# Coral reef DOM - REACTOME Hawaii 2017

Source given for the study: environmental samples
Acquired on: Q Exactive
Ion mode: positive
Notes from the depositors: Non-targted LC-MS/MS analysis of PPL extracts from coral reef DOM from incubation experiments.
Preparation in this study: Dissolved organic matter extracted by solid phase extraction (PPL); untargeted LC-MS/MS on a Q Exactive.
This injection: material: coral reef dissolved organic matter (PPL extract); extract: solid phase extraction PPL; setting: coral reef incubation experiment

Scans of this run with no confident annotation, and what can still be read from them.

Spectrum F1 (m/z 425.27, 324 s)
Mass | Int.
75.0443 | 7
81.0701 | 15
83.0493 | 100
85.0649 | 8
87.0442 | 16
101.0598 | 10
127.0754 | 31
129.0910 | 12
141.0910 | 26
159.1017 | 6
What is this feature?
Low-mass fragments fit 141.0910 C8H13O2+, 127.0754 C7H11O2+, 101.0598 C5H9O2+, 87.0442 C4H7O2+, 85.0649 C5H9O+, 83.0493 C5H7O+, 81.0701 C6H9+, 75.0443 C3H7O2+.

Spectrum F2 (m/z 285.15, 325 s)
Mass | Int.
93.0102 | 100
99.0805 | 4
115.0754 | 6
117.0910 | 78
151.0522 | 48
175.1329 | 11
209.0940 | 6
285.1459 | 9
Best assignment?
Low-mass fragments fit 117.0910 C6H13O2+, 115.0754 C6H11O2+.

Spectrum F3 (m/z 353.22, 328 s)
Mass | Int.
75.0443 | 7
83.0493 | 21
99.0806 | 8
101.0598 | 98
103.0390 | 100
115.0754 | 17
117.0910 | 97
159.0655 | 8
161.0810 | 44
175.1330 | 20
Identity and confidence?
Low-mass fragments fit 117.0910 C6H13O2+, 115.0754 C6H11O2+, 103.0390 C4H7O3+, 101.0598 C5H9O2+, 99.0806 C6H11O+, 83.0493 C5H7O+, 75.0443 C3H7O2+.
